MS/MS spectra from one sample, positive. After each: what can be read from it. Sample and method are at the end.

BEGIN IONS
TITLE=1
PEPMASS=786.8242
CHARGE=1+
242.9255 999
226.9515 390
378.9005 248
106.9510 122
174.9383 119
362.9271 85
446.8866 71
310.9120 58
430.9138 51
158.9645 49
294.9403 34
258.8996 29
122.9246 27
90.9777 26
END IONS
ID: Reads as salt cluster ion (C11H7O18F6Na9K+). Elutes at 1.8 min.

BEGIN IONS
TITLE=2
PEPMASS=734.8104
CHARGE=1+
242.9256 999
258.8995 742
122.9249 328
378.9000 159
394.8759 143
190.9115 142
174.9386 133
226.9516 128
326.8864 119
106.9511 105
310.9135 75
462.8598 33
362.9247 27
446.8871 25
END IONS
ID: Reads as salt cluster ion (C10O10F15Na4K2+). Elutes at 1.8 min.

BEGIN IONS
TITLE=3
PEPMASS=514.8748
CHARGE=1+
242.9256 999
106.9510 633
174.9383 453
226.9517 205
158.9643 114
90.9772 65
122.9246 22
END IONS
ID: Reads as inorganic or metal-containing ion. Elutes at 1.8 min.

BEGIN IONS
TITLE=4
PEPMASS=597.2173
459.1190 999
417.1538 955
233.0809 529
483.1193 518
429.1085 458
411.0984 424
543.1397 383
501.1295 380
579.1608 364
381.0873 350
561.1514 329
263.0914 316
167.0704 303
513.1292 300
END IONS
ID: The ion is C28H37O14+. A better scan would help confirm this. Much of the strong signal is not assigned to this ion. Elutes at 3.7 min.

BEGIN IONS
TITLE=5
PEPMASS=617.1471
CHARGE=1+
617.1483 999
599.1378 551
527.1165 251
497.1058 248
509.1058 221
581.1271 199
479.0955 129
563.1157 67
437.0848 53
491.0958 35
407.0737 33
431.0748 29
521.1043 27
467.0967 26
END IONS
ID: [M+Na]+ of C27H30O15, probably Vicenin 2, O=c1cc(-c2ccc(O)cc2)oc2c(C3OC(CO)C(O)C(O)C3O)c(O)c(C3OC(CO)C(O)C(O)C3O)c(O)c12. Likely class: Flavonoids. Elutes at 3.7 min.
Chance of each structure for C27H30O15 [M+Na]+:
- Vicenin 2, O=c1cc(-c2ccc(O)cc2)oc2c(C3OC(CO)C(O)C(O)C3O)c(O)c(C3OC(CO)C(O)C(O)C3O)c(O)c12 (0.83)
- O=c1c(-c2ccc(O)cc2)coc2c(C3OC(CO)C(O)C(O)C3O)c(O)c(C3OC(CO)C(O)C(O)C3O)c(O)c12 (0.04)
- none of these (0.13)
Fragment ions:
- 407.0737 C20H16NaO8+
- 437.0848 C21H18NaO9+
- 479.0955 C23H20NaO10+
- 497.1058 C23H22NaO11+
- 509.1058 C24H22NaO11+
- 527.1165 C24H24NaO12+ loss of C3H6O3
- 599.1378 C27H28NaO14+ loss of H2O
- 617.1483 precursor

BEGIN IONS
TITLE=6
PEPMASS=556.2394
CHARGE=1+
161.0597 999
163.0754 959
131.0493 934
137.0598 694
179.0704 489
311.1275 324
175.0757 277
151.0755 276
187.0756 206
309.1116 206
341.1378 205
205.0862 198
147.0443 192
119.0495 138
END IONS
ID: [M+NH4]+ of C26H34O12; a weak lead is COc1cc(C(OC2OC(CO)C(O)C(O)C2O)C(CO)Oc2ccc(C=CCO)cc2OC)ccc1O or something close to it. Elutes at 3.9 min.
Chance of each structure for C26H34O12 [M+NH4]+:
- Citrusin A, COc1cc(C=CCO)ccc1OC(CO)C(O)c1ccc(OC2OC(CO)C(O)C(O)C2O)c(OC)c1 (0.30)
- COc1ccc(C(OC2OC(CO)C(O)C(O)C2O)C(CO)Oc2ccc(C=CCO)cc2OC)cc1O (0.13)
- COc1cc(C(OC2OC(CO)C(O)C(O)C2O)C(CO)Oc2ccc(C=CCO)cc2OC)ccc1O (0.11)
- COc1cc(C(O)C(CO)Oc2ccc(C=CCOC3OC(CO)C(O)C(O)C3O)cc2OC)ccc1O (0.07)
- COc1cc(C(O)C(COC2OC(CO)C(O)C(O)C2O)Oc2ccc(C=CCO)cc2OC)ccc1O (0.07)
- none of these (0.32)
Fragment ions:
- 119.0495 C8H7O+
- 131.0493 C9H7O+
- 137.0598 C8H9O2+
- 147.0443 C9H7O2+
- 151.0755 C9H11O2+
- 161.0597 C10H9O2+
- 163.0754 C10H11O2+
- 175.0757 C11H11O2+
- 179.0704 C10H11O3+
- 187.0756 C12H11O2+
- 205.0862 C12H13O3+

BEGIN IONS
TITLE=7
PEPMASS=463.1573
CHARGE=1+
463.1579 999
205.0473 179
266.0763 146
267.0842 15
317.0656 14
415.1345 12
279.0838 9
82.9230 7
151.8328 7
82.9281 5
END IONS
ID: Tentatively COc1cc(C(O)C(CO)Oc2c(OC)cc(C(O)C(O)CO)cc2OC)ccc1O (C21H28O10, [M+Na]+). Elutes at 3.6 min.
Chance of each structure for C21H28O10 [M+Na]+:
- COc1cc(C(O)C(CO)Oc2c(OC)cc(C(O)C(O)CO)cc2OC)ccc1O (0.60)
- none of these (0.40)
Fragment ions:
- 205.0473 C9H10NaO4+
- 266.0763 C11H15NaO6+•
- 267.0842 C11H16NaO6+
- 279.0838 C12H16NaO6+
- 463.1579 precursor

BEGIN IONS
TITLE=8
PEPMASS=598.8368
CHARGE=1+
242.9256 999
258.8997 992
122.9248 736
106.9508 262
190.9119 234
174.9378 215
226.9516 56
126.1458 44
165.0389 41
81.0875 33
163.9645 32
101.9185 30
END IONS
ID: Reads as inorganic or metal-containing ion. Elutes at 1.8 min.

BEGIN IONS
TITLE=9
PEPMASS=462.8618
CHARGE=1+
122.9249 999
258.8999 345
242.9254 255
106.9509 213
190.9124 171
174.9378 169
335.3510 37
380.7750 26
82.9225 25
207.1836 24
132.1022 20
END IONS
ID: Reads as inorganic or metal-containing ion. Elutes at 1.8 min.

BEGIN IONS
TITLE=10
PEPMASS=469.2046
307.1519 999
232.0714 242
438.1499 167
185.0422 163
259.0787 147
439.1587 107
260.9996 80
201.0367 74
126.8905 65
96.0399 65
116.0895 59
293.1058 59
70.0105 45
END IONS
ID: Ion formula probably C21H34NaO10+. Elutes at 3.5 min.
Fragment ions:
- 185.0422 C6H10NaO5+
- 201.0367 C6H10NaO6+
- 232.0714 C11H13NaO4+•
- 259.0787 C9H16NaO7+
- 307.1519 C15H24NaO5+
- 439.1587 C19H28NaO10+ loss of C2H6

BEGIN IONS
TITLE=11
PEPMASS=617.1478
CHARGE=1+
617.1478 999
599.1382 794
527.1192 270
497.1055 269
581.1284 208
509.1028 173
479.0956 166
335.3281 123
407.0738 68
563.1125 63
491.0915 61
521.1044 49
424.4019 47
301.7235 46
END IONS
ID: [M+Na]+ of C27H30O15, probably Vicenin 2, O=c1cc(-c2ccc(O)cc2)oc2c(C3OC(CO)C(O)C(O)C3O)c(O)c(C3OC(CO)C(O)C(O)C3O)c(O)c12. Likely class: Flavonoids. Elutes at 2.1 min.
Chance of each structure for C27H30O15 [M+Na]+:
- Vicenin 2, O=c1cc(-c2ccc(O)cc2)oc2c(C3OC(CO)C(O)C(O)C3O)c(O)c(C3OC(CO)C(O)C(O)C3O)c(O)c12 (0.81)
- O=c1c(-c2ccc(O)cc2)coc2c(C3OC(CO)C(O)C(O)C3O)c(O)c(C3OC(CO)C(O)C(O)C3O)c(O)c12 (0.04)
- none of these (0.15)
Fragment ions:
- 407.0738 C20H16NaO8+
- 479.0956 C23H20NaO10+
- 497.1055 C23H22NaO11+
- 527.1192 C26H23O12+ loss of CH7NaO3
- 599.1382 C27H28NaO14+ loss of H2O
- 617.1478 precursor

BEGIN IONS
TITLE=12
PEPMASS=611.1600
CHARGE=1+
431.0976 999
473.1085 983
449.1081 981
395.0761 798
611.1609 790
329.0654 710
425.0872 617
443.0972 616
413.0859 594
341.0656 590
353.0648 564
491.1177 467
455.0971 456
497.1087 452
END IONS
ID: The ion is C27H31O16+. Elutes at 3.6 min.
Fragment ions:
- 329.0654 C17H13O7+
- 341.0656 C18H13O7+
- 353.0648 C19H13O7+
- 413.0859 C21H17O9+
- 431.0976 C21H19O10+
- 443.0972 C22H19O10+
- 449.1081 C21H21O11+
- 473.1085 C23H21O11+
- 491.1177 C23H23O12+
- 497.1087 C25H21O11+
- 611.1609 precursor

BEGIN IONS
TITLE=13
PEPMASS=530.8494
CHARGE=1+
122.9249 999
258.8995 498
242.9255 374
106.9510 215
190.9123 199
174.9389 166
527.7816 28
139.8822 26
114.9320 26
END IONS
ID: Reads as inorganic or metal-containing ion. Elutes at 1.8 min.

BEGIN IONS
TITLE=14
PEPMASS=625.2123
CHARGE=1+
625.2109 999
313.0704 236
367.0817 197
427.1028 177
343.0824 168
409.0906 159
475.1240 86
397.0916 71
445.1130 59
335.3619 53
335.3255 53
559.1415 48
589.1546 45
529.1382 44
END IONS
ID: Ion formula probably C27H38NaO15+. This ion alone may not settle the call. Elutes at 1.9 min.

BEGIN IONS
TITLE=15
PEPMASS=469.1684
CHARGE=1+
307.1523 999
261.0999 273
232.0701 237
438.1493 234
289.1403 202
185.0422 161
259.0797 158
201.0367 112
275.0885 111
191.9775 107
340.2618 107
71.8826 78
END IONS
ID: Unknown. Elutes at 3.6 min.

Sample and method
Sample origin: Ratibida pinnata
Mass spectrometer: Orbitrap Fusion
Run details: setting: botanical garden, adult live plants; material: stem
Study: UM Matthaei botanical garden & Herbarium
Tags: Plant peptides
MassIVE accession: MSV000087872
